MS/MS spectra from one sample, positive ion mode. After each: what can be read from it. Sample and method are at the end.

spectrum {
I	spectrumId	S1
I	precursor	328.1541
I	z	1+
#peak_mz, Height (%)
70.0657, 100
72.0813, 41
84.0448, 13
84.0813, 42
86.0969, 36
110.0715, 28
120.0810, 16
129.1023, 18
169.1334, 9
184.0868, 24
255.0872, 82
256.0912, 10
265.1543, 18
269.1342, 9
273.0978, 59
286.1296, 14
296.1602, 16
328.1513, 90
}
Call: Low-mass fragments fit 120.0810 C8H10N+, 110.0715 C5H8N3+, 86.0969 C5H12N+, 84.0813 C5H10N+, 84.0448 C4H6NO+, 72.0813 C4H10N+, 70.0657 C4H8N+. Formula: undetermined. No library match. Observed at 2.3 min.

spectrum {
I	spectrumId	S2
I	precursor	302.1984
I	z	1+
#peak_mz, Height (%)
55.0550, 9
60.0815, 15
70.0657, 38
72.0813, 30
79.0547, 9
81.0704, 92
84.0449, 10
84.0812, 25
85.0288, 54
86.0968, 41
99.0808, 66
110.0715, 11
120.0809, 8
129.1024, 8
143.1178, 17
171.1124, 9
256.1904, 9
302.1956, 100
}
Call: Likely formula C15H27NO5 ([M+H]+, ion C15H28NO5+). (p = 0.75). Observed at 2.3 min.
Structure candidates for C15H27NO5 [M+H]+, most likely first: CC1CCCC(CC(=O)OC(CC(=O)[O-])C[N+](C)(C)C)O1 (in silico), p=0.12 | none of these, p=0.88
Fragment ions: m/z 302.1956 C15H28NO5+ (precursor) | m/z 256.1904 C14H26NO3+ (loss of CH2O2) | m/z 120.0809 C8H10N+ | m/z 99.0808 C6H11O+ | m/z 86.0968 C5H12N+ | m/z 85.0288 C4H5O2+ | m/z 84.0812 C5H10N+ | m/z 84.0449 C4H6NO+ | m/z 81.0704 C6H9+ | m/z 79.0547 C6H7+ | m/z 72.0813 C4H10N+ | m/z 70.0657 C4H8N+ | m/z 60.0815 C3H10N+ | m/z 55.0550 C4H7+

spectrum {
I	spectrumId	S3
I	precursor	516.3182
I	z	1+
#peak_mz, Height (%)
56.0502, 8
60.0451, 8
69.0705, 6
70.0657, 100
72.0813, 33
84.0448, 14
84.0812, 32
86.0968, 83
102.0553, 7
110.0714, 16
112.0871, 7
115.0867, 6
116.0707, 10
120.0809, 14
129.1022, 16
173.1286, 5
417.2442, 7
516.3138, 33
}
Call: Low-mass fragments fit 120.0809 C8H10N+, 116.0707 C5H10NO2+, 115.0867 C5H11N2O+, 112.0871 C5H10N3+, 110.0714 C5H8N3+, 102.0553 C4H8NO2+, 86.0968 C5H12N+, 84.0812 C5H10N+, 84.0448 C4H6NO+, 72.0813 C4H10N+, 70.0657 C4H8N+, 69.0705 C5H9+, 60.0451 C2H6NO+, 56.0502 C3H6N+. Candidate ion formulas, none certain: C27H42N5O5+ (97% of fragment height). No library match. Observed at 2.3 min.

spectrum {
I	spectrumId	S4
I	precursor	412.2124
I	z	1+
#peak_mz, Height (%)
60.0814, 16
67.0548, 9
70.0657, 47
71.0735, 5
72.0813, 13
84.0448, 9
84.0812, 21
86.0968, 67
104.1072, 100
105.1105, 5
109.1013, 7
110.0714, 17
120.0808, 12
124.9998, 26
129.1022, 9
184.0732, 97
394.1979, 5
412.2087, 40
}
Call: Tentative composition C17H35NO8P+. (p = 0.53). Observed at 2.3 min.
Fragment ions: m/z 412.2087 C17H35NO8P+ (precursor) | m/z 394.1979 C17H33NO7P+ (loss of H2O) | m/z 184.0732 C5H15NO4P+ | m/z 124.9998 C2H6O4P+ | m/z 120.0808 C8H10N+ | m/z 109.1013 C8H13+ | m/z 104.1072 C5H14NO+ | m/z 86.0968 C5H12N+ | m/z 84.0812 C5H10N+ | m/z 84.0448 C4H6NO+ | m/z 72.0813 C4H10N+ | m/z 70.0657 C4H8N+ | m/z 67.0548 C5H7+ | m/z 60.0814 C3H10N+

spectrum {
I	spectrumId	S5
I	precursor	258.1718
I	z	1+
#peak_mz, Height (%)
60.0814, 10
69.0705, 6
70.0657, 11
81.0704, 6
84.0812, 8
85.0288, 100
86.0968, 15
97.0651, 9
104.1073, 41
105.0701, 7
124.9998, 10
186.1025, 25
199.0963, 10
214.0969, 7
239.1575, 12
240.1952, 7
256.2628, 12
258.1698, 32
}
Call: Likely formula C13H23NO4 ([M+H]+, ion C13H24NO4+). (p = 0.73). Observed at 2.3 min.
Fragment ions: m/z 258.1698 C13H24NO4+ (precursor) | m/z 199.0963 C10H15O4+ (loss of C3H9N) | m/z 105.0701 C8H9+ | m/z 104.1073 C5H14NO+ | m/z 97.0651 C6H9O+ | m/z 86.0968 C5H12N+ | m/z 85.0288 C4H5O2+ | m/z 84.0812 C5H10N+ | m/z 81.0704 C6H9+ | m/z 70.0657 C4H8N+ | m/z 69.0705 C5H9+ | m/z 60.0814 C3H10N+

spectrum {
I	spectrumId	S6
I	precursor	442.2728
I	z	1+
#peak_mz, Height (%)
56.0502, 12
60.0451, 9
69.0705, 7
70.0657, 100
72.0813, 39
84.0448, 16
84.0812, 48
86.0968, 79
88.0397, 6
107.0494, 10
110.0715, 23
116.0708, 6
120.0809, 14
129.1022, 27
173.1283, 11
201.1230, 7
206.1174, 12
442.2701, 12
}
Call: Tentative composition C25H36N3O4+. This scan alone may not settle the call. (p = 0.75). Observed at 2.3 min.
Fragment ions: m/z 442.2701 C25H36N3O4+ (precursor) | m/z 206.1174 C12H16NO2+ | m/z 201.1230 C9H17N2O3+ | m/z 173.1283 C8H17N2O2+ | m/z 129.1022 C6H13N2O+ | m/z 120.0809 C8H10N+ | m/z 116.0708 C5H10NO2+ | m/z 110.0715 C5H8N3+ | m/z 107.0494 C7H7O+ | m/z 88.0397 C3H6NO2+ | m/z 86.0968 C5H12N+ | m/z 84.0812 C5H10N+ | m/z 84.0448 C4H6NO+ | m/z 72.0813 C4H10N+ | m/z 70.0657 C4H8N+ | m/z 69.0705 C5H9+ | m/z 60.0451 C2H6NO+ | m/z 56.0502 C3H6N+

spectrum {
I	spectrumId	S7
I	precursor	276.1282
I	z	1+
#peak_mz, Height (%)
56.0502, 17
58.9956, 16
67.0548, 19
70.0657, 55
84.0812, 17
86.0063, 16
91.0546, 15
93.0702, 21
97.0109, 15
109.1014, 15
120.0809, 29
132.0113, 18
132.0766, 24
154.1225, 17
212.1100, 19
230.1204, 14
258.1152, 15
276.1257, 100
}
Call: Tentatively 2-(7-carboxyheptyl)-1,3-thiazolidine-4-carboxylic acid, O=C(O)CCCCCCCC1NC(C(=O)O)CS1 (C12H21NO4S, [M+H]+). (p = 0.68). Observed at 2.3 min.
Structure candidates for C12H21NO4S [M+H]+, most likely first: 2-(7-carboxyheptyl)-1,3-thiazolidine-4-carboxylic acid, O=C(O)CCCCCCCC1NC(C(=O)O)CS1, p=0.68 | none of these, p=0.32
Fragment ions: m/z 276.1257 C12H22NO4S+ (precursor) | m/z 258.1152 C12H20NO3S+ (loss of H2O) | m/z 230.1204 C11H20NO2S+ (loss of CH2O2) | m/z 212.1100 C11H18NOS+ (loss of CH2O2 + H2O) | m/z 154.1225 C9H16NO+ | m/z 132.0113 C4H6NO2S+ | m/z 120.0809 C8H10N+ | m/z 109.1014 C8H13+ | m/z 97.0109 C5H5S+ | m/z 93.0702 C7H9+ | m/z 91.0546 C7H7+ | m/z 86.0063 C3H4NS+ | m/z 84.0812 C5H10N+ | m/z 70.0657 C4H8N+ | m/z 67.0548 C5H7+ | m/z 58.9956 C2H3S+ | m/z 56.0502 C3H6N+

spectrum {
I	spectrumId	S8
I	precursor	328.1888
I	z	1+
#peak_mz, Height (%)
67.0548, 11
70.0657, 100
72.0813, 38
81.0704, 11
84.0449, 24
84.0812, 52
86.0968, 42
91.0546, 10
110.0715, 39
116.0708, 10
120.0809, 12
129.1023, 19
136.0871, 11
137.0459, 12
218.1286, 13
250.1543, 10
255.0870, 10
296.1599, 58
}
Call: Tentative composition C15H26N3O5+. This ion alone may not settle the call. (p = 0.72). Observed at 2.3 min.
Fragment ions: m/z 296.1599 C14H22N3O4+ (loss of CH4O) | m/z 218.1286 C12H16N3O+ | m/z 136.0871 C7H10N3+ | m/z 129.1023 C6H13N2O+ | m/z 120.0809 C8H10N+ | m/z 116.0708 C5H10NO2+ | m/z 110.0715 C5H8N3+ | m/z 91.0546 C7H7+ | m/z 86.0968 C5H12N+ | m/z 84.0812 C5H10N+ | m/z 84.0449 C4H6NO+ | m/z 81.0704 C6H9+ | m/z 72.0813 C4H10N+ | m/z 70.0657 C4H8N+ | m/z 67.0548 C5H7+

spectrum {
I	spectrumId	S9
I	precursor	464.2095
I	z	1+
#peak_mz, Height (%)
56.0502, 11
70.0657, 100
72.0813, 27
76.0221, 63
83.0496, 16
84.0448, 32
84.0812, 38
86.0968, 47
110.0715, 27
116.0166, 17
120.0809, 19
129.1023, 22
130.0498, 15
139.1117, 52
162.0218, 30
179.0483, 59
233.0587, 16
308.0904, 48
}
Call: Likely 4-hydroxynonenal glutathione, CCCCCC(O)C(CC=O)SCC(NC(=O)CCC(N)C(=O)O)C(=O)NCC(=O)O or a close isomer (C19H33N3O8S, [M+H]+). Likely class: Carboxylic acids and derivatives. (p = 0.83). Observed at 2.3 min.
Structure candidates for C19H33N3O8S [M+H]+, most likely first: GSHNA, CCCCCC1OC(O)CC1SCC(NC(=O)CCC(N)C(=O)O)C(=O)NCC(=O)O, p=0.30 | 4-hydroxynonenal glutathione, CCCCCC(O)C(CC=O)SCC(NC(=O)CCC(N)C(=O)O)C(=O)NCC(=O)O, p=0.29 | none of these, p=0.41
Fragment ions: m/z 308.0904 C10H18N3O6S+ | m/z 162.0218 C5H8NO3S+ | m/z 139.1117 C9H15O+ | m/z 130.0498 C5H8NO3+ | m/z 129.1023 C6H13N2O+ | m/z 120.0809 C8H10N+ | m/z 116.0166 C4H6NOS+ | m/z 110.0715 C5H8N3+ | m/z 86.0968 C5H12N+ | m/z 84.0812 C5H10N+ | m/z 84.0448 C4H6NO+ | m/z 83.0496 C5H7O+ | m/z 76.0221 C2H6NS+ | m/z 72.0813 C4H10N+ | m/z 70.0657 C4H8N+ | m/z 56.0502 C3H6N+

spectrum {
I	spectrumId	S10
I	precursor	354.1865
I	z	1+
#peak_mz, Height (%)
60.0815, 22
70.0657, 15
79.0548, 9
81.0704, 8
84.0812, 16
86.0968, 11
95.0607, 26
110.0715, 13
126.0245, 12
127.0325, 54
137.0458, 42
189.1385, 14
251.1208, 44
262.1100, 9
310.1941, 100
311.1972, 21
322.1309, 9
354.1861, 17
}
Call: Low-mass fragments fit 110.0715 C5H8N3+, 95.0607 C5H7N2+, 86.0968 C5H12N+, 84.0812 C5H10N+, 81.0704 C6H9+, 79.0548 C6H7+, 70.0657 C4H8N+, 60.0815 C3H10N+. Formula: undetermined. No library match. Observed at 2.4 min.

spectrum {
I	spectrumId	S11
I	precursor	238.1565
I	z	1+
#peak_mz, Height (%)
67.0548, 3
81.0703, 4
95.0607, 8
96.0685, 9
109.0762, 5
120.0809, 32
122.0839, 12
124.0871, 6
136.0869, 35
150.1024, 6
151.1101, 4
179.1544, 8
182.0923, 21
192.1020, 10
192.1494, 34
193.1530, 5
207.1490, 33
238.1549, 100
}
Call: Likely formula C12H19N3O2 ([M+H]+, ion C12H20N3O2+). (p = 0.75). Observed at 2.4 min.
Fragment ions: m/z 238.1549 C12H20N3O2+ (precursor) | m/z 192.1494 C11H18N3+ (loss of CH2O2) | m/z 192.1020 C11H14NO2+ (loss of CH6N2) | m/z 182.0923 C8H12N3O2+ (loss of C4H8) | m/z 179.1544 C11H19N2+ (loss of CHNO2) | m/z 151.1101 C8H13N3+• | m/z 150.1024 C8H12N3+ (loss of C4H8O2) | m/z 136.0869 C7H10N3+ | m/z 124.0871 C6H10N3+ | m/z 122.0839 C7H10N2+• | m/z 120.0809 C8H10N+ | m/z 109.0762 C6H9N2+ | m/z 95.0607 C5H7N2+ | m/z 81.0703 C6H9+ | m/z 67.0548 C5H7+

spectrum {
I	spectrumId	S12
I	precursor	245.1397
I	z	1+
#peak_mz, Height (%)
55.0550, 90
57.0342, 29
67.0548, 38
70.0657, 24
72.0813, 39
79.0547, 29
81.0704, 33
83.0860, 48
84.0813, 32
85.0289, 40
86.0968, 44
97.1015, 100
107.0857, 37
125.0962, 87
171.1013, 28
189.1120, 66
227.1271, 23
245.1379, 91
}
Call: Mass differences fit C6H10O5 to 83.0860. Low-mass fragments fit 107.0857 C8H11+, 97.1015 C7H13+, 85.0289 C4H5O2+, 84.0813 C5H10N+, 83.0860 C6H11+, 81.0704 C6H9+, 79.0547 C6H7+, 72.0813 C4H10N+, 70.0657 C4H8N+, 67.0548 C5H7+, 57.0342 C3H5O+, 55.0550 C4H7+. Candidate ion formulas, none certain: C13H17N4O+ (80% of fragment height). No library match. Observed at 2.4 min.

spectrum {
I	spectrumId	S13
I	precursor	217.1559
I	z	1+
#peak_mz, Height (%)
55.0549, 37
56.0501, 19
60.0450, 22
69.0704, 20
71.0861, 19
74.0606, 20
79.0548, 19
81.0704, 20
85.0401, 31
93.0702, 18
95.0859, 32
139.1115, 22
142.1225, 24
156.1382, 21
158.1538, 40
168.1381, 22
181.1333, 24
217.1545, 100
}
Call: Tentative composition C10H21N2O3+. This spectrum alone may not be enough to confirm it. (p = 0.63). Observed at 2.4 min.
Fragment ions: m/z 217.1545 C10H21N2O3+ (precursor) | m/z 181.1333 C10H17N2O+ (loss of 2 H2O) | m/z 158.1538 C9H20NO+ (loss of CHNO2) | m/z 156.1382 C9H18NO+ (loss of CH3NO2) | m/z 142.1225 C8H16NO+ (loss of C2H5NO2) | m/z 139.1115 C9H15O+ (loss of CH6N2O2) | m/z 95.0859 C7H11+ | m/z 93.0702 C7H9+ | m/z 85.0401 C3H5N2O+ | m/z 81.0704 C6H9+ | m/z 79.0548 C6H7+ | m/z 74.0606 C3H8NO+ | m/z 71.0861 C5H11+ | m/z 69.0704 C5H9+ | m/z 60.0450 C2H6NO+ | m/z 56.0501 C3H6N+ | m/z 55.0549 C4H7+

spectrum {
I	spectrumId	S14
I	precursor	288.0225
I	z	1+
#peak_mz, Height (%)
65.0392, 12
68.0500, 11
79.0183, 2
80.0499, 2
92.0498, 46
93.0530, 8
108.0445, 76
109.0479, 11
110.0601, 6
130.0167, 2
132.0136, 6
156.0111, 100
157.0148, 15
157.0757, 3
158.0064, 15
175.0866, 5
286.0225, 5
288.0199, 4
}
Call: Low-mass fragments fit 68.0500 C4H6N+, 65.0392 C5H5+. Formula: undetermined. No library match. Observed at 2.4 min.

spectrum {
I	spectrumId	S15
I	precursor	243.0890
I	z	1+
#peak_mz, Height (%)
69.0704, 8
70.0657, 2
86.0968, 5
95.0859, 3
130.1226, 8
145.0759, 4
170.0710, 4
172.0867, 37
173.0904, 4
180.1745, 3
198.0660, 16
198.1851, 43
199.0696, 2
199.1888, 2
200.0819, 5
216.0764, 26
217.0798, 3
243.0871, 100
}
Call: The ion is C12H11N4O2+. Likely class: Pteridines and derivatives. (p = 1.00). Observed at 2.4 min.
Fragment ions: m/z 243.0871 C12H11N4O2+ (precursor) | m/z 216.0764 C11H10N3O2+ (loss of HCN) | m/z 200.0819 C11H10N3O+ (loss of HNCO) | m/z 198.0660 C11H8N3O+ (loss of CH3NO) | m/z 172.0867 C10H10N3+ (loss of C2HNO2) | m/z 170.0710 C10H8N3+ (loss of C2H3NO2) | m/z 145.0759 C9H9N2+ (loss of C3H2N2O2)

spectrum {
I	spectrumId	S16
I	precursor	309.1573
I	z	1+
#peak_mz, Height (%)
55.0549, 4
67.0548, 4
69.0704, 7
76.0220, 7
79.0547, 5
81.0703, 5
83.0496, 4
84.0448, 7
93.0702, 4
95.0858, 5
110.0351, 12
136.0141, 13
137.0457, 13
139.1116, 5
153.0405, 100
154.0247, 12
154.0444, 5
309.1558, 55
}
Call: Low-mass fragments fit 110.0351 C4H4N3O+, 95.0858 C7H11+, 84.0448 C4H6NO+, 81.0703 C6H9+, 69.0704 C5H9+. Candidate ion formulas, none certain: C14H21N4O4+ (92% of fragment height). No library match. Observed at 2.4 min.

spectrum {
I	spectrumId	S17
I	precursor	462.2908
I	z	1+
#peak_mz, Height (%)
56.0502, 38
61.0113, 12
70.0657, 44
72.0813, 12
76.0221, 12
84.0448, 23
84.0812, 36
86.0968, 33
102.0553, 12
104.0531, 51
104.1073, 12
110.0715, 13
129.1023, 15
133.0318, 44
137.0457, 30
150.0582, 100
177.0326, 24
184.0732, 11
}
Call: Low-mass fragments fit 110.0715 C5H8N3+, 104.1073 C5H14NO+, 102.0553 C4H8NO2+, 86.0968 C5H12N+, 84.0812 C5H10N+, 84.0448 C4H6NO+, 72.0813 C4H10N+, 70.0657 C4H8N+, 56.0502 C3H6N+. Formula: undetermined. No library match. Observed at 2.4 min.

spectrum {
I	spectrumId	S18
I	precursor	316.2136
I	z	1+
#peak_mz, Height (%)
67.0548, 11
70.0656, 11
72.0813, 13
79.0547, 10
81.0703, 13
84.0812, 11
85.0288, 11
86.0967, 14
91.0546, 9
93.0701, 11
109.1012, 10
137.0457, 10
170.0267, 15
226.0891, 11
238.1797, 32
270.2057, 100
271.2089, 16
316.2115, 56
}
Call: Candidate ion formulas, none certain: C16H30NO5+ (81% of fragment height). Top candidate: [M+H]+ of C16H29NO5. If C16H30NO5+: peaks explained: 270.2057 C15H28NO3+, 238.1797 C14H24NO2+, 137.0457 C4H9O5+, 109.1012 C8H13+, 93.0701 C7H9+, 91.0546 C7H7+, 86.0967 C5H12N+, 85.0288 C4H5O2+, 84.0812 C5H10N+, 81.0703 C6H9+, 79.0547 C6H7+, 72.0813 C4H10N+, 70.0656 C4H8N+, 67.0548 C5H7+. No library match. Observed at 2.4 min.

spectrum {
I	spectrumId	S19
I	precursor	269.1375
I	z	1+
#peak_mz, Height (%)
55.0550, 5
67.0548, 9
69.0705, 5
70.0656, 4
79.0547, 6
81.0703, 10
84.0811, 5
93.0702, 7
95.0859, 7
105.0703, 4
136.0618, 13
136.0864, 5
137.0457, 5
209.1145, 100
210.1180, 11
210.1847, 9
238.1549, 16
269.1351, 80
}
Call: Low-mass fragments fit 95.0859 C7H11+, 93.0702 C7H9+, 84.0811 C5H10N+, 81.0703 C6H9+, 79.0547 C6H7+, 69.0705 C5H9+, 67.0548 C5H7+, 55.0550 C4H7+. Formula: undetermined. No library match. Observed at 2.4 min.

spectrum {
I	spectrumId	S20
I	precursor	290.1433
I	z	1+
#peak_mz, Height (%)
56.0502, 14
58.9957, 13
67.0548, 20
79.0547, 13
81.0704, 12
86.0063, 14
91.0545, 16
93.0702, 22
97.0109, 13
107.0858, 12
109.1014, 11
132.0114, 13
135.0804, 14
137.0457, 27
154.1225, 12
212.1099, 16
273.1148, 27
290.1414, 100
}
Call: Likely formula C13H23NO4S ([M+H]+, ion C13H24NO4S+). Likely class: Carboxylic acids and derivatives. (p = 0.97). Observed at 2.4 min.
Structure candidates for C13H23NO4S [M+H]+, most likely first: COC(=O)CCCCCCCC1NC(C(=O)O)CS1 (in silico), p=0.19 | none of these, p=0.81
Fragment ions: m/z 290.1414 C13H24NO4S+ (precursor) | m/z 273.1148 C13H21O4S+ (loss of NH3) | m/z 212.1099 C11H18NOS+ (loss of C2H6O3) | m/z 154.1225 C9H16NO+ | m/z 135.0804 C9H11O+ | m/z 132.0114 C4H6NO2S+ | m/z 109.1014 C8H13+ | m/z 107.0858 C8H11+ | m/z 97.0109 C5H5S+ | m/z 93.0702 C7H9+ | m/z 91.0545 C7H7+ | m/z 86.0063 C3H4NS+ | m/z 81.0704 C6H9+ | m/z 79.0547 C6H7+ | m/z 67.0548 C5H7+ | m/z 58.9957 C2H3S+ | m/z 56.0502 C3H6N+

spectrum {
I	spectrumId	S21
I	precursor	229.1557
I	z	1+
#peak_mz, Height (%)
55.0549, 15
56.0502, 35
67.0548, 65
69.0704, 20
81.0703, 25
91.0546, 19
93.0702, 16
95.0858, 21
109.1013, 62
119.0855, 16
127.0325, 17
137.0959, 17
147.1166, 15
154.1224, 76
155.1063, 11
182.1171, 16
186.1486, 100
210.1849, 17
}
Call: Tentative composition C14H22NaO+. This ion alone may not settle the call. (p = 0.88). Observed at 2.4 min.
Fragment ions: m/z 147.1166 C11H15+ (loss of C3H7NaO) | m/z 137.0959 C9H13O+ (loss of C5H9Na) | m/z 119.0855 C9H11+ | m/z 109.1013 C8H13+ | m/z 95.0858 C7H11+ | m/z 93.0702 C7H9+ | m/z 91.0546 C7H7+ | m/z 81.0703 C6H9+ | m/z 69.0704 C5H9+ | m/z 67.0548 C5H7+ | m/z 55.0549 C4H7+

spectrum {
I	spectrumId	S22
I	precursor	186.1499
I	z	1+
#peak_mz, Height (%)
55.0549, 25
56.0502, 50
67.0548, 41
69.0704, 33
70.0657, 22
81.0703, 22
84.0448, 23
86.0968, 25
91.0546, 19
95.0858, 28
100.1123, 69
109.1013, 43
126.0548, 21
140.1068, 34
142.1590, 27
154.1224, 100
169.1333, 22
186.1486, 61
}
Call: Tentative composition C10H20NO2+. (p = 0.83). Observed at 2.4 min.
Fragment ions: m/z 186.1486 C10H20NO2+ (precursor) | m/z 154.1224 C9H16NO+ (loss of CH4O) | m/z 142.1590 C9H20N+ (loss of CO2) | m/z 140.1068 C8H14NO+ (loss of C2H6O) | m/z 109.1013 C8H13+ (loss of C2H7NO2) | m/z 100.1123 C6H14N+ (loss of C4H6O2) | m/z 95.0858 C7H11+ (loss of C3H9NO2) | m/z 91.0546 C7H7+ (loss of C3H13NO2) | m/z 86.0968 C5H12N+ | m/z 84.0448 C4H6NO+ | m/z 81.0703 C6H9+ | m/z 70.0657 C4H8N+ | m/z 69.0704 C5H9+ | m/z 67.0548 C5H7+ | m/z 56.0502 C3H6N+ | m/z 55.0549 C4H7+

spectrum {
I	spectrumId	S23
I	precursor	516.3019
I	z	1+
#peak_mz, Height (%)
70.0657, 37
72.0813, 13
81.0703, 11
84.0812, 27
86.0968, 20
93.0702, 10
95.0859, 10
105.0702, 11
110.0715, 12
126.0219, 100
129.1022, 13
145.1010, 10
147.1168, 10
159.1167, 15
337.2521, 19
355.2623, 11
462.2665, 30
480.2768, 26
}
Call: Tentatively taurohyocholic acid, CC(CCC(=O)NCCS(=O)(=O)O)C1CCC2C3C(O)C(O)C4CC(O)CCC4(C)C3CCC12C or a related isomer (C26H45NO7S, [M+H]+). Likely class: Steroids and steroid derivatives. (p = 0.67). Observed at 2.5 min.
Structure candidates for C26H45NO7S [M+H]+, most likely first: CC(CCC(=O)NCCS(=O)(=O)O)C1CCC2C3(O)CCC4CC(O)CCC4(C)C3CC(O)C12C, p=0.08 | taurohyocholic acid, CC(CCC(=O)NCCS(=O)(=O)O)C1CCC2C3C(O)C(O)C4CC(O)CCC4(C)C3CCC12C, p=0.03 | none of these, p=0.89
Fragment ions: m/z 480.2768 C26H42NO5S+ (loss of 2 H2O) | m/z 462.2665 C26H40NO4S+ (loss of 3 H2O) | m/z 355.2623 C24H35O2+ | m/z 337.2521 C24H33O+ | m/z 159.1167 C12H15+ | m/z 147.1168 C11H15+ | m/z 145.1010 C11H13+ | m/z 126.0219 C2H8NO3S+ | m/z 105.0702 C8H9+ | m/z 95.0859 C7H11+ | m/z 93.0702 C7H9+ | m/z 86.0968 C5H12N+ | m/z 84.0812 C5H10N+ | m/z 81.0703 C6H9+ | m/z 72.0813 C4H10N+ | m/z 70.0657 C4H8N+

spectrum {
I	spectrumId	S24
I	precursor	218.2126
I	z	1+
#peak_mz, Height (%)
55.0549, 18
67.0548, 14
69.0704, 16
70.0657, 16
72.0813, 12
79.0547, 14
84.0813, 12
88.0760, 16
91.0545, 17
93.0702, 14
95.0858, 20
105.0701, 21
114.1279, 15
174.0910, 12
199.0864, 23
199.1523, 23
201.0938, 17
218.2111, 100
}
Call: Tentative composition C12H28NO2+. This scan alone may not settle the call. (p = 0.85). Observed at 2.5 min.
Fragment ions: m/z 218.2111 C12H28NO2+ (precursor) | m/z 95.0858 C7H11+ | m/z 93.0702 C7H9+ | m/z 79.0547 C6H7+ | m/z 69.0704 C5H9+ | m/z 67.0548 C5H7+ | m/z 55.0549 C4H7+

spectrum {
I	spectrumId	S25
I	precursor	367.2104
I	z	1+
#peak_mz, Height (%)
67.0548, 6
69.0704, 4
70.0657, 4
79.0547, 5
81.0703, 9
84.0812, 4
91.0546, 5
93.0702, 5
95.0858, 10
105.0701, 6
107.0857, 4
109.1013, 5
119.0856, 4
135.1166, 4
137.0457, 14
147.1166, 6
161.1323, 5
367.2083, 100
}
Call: Low-mass fragments fit 161.1323 C12H17+, 147.1166 C11H15+, 135.1166 C10H15+, 119.0856 C9H11+, 109.1013 C8H13+, 107.0857 C8H11+, 105.0701 C8H9+, 95.0858 C7H11+, 93.0702 C7H9+, 91.0546 C7H7+, 84.0812 C5H10N+, 81.0703 C6H9+, 79.0547 C6H7+, 70.0657 C4H8N+, 69.0704 C5H9+, 67.0548 C5H7+. Formula: undetermined. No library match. Observed at 2.5 min.

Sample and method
Organism or sample type: Mus musculus
Instrument: Q Exactive Plus
Intestine segment position: C
Health: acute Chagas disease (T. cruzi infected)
Time: 10 days of treatment
Treatment: benznidazole
Material: large intestine tissue
Study: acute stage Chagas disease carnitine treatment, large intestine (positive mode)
